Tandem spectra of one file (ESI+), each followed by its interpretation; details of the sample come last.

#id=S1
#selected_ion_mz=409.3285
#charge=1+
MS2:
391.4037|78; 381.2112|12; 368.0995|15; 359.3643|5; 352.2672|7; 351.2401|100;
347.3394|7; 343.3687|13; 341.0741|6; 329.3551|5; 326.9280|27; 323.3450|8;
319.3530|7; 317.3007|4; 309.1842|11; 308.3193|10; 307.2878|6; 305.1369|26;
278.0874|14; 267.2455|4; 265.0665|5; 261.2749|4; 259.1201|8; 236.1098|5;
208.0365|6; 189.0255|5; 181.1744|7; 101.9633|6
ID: Tentative composition C20H45N2O6+. Another ion of the same compound would help confirm this. Some main peaks are unassigned, so the spectrum may be mixed. It comes off at 4.8 min.

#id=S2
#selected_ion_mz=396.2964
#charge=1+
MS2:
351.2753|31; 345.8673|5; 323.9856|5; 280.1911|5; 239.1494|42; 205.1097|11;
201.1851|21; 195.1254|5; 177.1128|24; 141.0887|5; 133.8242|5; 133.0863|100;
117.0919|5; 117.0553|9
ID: Tentative formulas, best first: C19H42NO7+ 0.80. Top candidate: [M+NH4]+ of C19H38O7. Assuming C19H42NO7+: peaks explained: 351.2753 C18H39O6+, 280.1911 C16H26NO3+, 239.1494 C10H23O6+, 201.1851 C12H25O2+, 177.1128 C8H17O4+, 133.0863 C6H13O3+, 117.0919 C6H13O2+, 117.0553 C5H9O3+. Losses from the precursor: CH3NO to 351.2753. It comes off at 5.2 min.

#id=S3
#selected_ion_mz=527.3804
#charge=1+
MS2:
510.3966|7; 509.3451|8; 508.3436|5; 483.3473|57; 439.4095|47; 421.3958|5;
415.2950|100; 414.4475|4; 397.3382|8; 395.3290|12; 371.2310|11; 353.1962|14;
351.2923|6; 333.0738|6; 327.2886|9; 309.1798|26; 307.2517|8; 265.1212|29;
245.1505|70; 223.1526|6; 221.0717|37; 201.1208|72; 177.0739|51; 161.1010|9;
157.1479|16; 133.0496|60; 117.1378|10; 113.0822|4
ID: Tentative composition C26H55O10+. A better scan would help confirm this. Some main peaks are unassigned, so the spectrum may be mixed. It comes off at 4.5 min.

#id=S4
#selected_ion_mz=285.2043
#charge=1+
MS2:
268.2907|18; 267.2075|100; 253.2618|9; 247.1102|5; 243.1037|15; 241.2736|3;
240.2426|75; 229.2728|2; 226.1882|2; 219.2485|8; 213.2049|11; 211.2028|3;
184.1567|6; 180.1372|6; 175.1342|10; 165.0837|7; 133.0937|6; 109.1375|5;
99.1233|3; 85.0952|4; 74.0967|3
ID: Composition C14H30NaO4+; not identified further. Another ion of the same compound would help confirm this. Some main peaks are unassigned, so the spectrum may be mixed. It comes off at 5.1 min.

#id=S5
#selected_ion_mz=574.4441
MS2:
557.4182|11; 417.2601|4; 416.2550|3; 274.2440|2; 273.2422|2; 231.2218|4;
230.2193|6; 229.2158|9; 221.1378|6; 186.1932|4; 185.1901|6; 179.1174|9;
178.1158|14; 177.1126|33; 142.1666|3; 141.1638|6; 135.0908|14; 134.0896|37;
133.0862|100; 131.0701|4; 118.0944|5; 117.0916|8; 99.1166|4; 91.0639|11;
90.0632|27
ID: Losses from the precursor: NH3 to 557.4182. Low-mass fragments fit 141.1638 C10H21+, 133.0862 C6H13O3+, 117.0916 C6H13O2+. It comes off at 5.9 min.

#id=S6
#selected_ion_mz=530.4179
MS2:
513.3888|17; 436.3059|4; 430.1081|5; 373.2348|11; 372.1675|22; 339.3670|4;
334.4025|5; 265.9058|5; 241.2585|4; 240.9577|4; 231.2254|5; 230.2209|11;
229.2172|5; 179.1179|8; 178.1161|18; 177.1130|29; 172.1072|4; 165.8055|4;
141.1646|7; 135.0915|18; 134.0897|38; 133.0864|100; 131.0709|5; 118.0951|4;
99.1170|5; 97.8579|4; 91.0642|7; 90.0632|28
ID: Tentative composition C26H58NO9+. What was isolated is the M+2 isotope of that ion. It comes off at 6.1 min.

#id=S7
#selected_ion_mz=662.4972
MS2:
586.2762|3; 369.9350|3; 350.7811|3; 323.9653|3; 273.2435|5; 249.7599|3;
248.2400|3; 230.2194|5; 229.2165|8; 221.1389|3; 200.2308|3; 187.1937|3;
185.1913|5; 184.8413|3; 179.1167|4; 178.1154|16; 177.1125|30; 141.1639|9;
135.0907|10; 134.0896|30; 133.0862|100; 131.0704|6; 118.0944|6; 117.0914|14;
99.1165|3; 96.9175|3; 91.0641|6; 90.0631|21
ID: [M+NH4]+ of C32H66O12; a weak lead is CCCCCCCCCCOCCOCCOCCOCCOCCOCCOCCOCCOCCOCCOCCO or something close to it. What was isolated is the M+2 isotope of that ion. Confidence 0.54. It comes off at 5.8 min.

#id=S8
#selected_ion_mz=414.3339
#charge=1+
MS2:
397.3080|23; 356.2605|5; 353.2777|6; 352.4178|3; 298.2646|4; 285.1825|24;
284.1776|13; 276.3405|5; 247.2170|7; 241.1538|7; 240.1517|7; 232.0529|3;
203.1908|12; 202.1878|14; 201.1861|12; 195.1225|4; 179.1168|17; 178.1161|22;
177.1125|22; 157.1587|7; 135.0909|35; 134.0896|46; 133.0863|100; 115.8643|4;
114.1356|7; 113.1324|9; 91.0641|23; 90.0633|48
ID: Tentative composition C20H46NO7+. What was isolated is the M+2 isotope of that ion. It comes off at 4.7 min.

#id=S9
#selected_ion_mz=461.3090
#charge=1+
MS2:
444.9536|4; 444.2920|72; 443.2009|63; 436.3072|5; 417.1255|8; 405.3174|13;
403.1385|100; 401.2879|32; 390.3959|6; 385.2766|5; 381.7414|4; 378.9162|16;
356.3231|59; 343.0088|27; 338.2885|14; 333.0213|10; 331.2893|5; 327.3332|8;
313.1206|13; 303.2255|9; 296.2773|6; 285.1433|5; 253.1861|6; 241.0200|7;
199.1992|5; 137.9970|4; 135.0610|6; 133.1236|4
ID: Composition C22H46NaO8+; not identified further. Another ion of the same compound would help confirm this. Some main peaks are unassigned, so the spectrum may be mixed. It comes off at 4.7 min.

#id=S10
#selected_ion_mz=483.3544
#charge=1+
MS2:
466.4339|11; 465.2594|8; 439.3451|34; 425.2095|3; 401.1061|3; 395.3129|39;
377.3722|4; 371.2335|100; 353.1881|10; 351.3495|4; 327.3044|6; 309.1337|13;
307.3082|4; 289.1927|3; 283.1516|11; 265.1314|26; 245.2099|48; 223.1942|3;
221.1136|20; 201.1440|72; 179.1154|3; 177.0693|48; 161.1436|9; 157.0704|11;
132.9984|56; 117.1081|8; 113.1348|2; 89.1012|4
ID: Tentative composition C24H51O9+. A better scan would help confirm this. Some main peaks are unassigned, so the spectrum may be mixed. It comes off at 4.6 min.

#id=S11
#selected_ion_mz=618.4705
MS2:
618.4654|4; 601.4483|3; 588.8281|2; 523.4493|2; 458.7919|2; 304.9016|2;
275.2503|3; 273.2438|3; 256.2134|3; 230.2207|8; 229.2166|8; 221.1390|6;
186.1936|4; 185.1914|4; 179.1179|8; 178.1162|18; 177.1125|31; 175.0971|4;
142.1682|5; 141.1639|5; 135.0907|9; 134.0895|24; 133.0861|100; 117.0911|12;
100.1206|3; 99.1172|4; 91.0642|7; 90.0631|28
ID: Ion C30H66NO11+, likely [M+NH4]+ of C30H62O11; structure open. What was isolated is the M+2 isotope of that ion. Confidence 0.80. It comes off at 5.9 min.

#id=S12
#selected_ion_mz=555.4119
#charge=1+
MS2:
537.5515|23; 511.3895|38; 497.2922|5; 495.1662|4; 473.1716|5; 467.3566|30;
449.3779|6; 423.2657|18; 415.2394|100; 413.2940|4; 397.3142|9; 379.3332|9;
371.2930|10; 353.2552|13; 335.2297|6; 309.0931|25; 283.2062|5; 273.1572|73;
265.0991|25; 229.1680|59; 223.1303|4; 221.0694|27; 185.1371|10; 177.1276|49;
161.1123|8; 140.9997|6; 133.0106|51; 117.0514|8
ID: Composition C28H59O10+; not identified further. Another ion of the same compound would help confirm this. Some main peaks are unassigned, so the spectrum may be mixed. It comes off at 6.0 min.

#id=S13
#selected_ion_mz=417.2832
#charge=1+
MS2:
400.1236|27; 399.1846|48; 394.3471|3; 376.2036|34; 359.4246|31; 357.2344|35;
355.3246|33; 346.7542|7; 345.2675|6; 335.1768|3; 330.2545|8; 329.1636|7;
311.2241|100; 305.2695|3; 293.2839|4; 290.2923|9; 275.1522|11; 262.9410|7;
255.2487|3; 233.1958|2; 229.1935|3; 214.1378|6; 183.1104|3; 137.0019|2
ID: Composition C20H42NaO7+; not identified further. Another ion of the same compound would help confirm this. Some main peaks are unassigned, so the spectrum may be mixed. It comes off at 4.7 min.

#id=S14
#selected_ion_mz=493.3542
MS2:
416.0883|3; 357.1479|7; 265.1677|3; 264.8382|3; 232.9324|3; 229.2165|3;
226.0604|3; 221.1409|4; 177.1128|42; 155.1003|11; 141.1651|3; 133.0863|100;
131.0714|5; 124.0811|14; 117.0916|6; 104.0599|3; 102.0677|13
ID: Low-mass fragments fit 133.0863 C6H13O3+, 117.0916 C6H13O2+. It comes off at 5.3 min.

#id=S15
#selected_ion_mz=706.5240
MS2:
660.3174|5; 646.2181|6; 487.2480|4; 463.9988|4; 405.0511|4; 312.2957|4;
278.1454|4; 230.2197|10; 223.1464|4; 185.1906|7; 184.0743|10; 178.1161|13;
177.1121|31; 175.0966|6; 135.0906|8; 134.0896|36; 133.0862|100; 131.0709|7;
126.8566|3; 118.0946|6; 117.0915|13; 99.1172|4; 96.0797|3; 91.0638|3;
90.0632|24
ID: Tentative composition C34H74NO13+. What was isolated is the M+2 isotope of that ion. Confidence 0.65. It comes off at 5.7 min.

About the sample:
Sample origin: Homo sapiens
MS platform: LTQ Orbitrap Velos
This injection: material: cells; strain: HEK293T; treatment: viral protein NSP4 plasmid; time: 48 h
Dataset: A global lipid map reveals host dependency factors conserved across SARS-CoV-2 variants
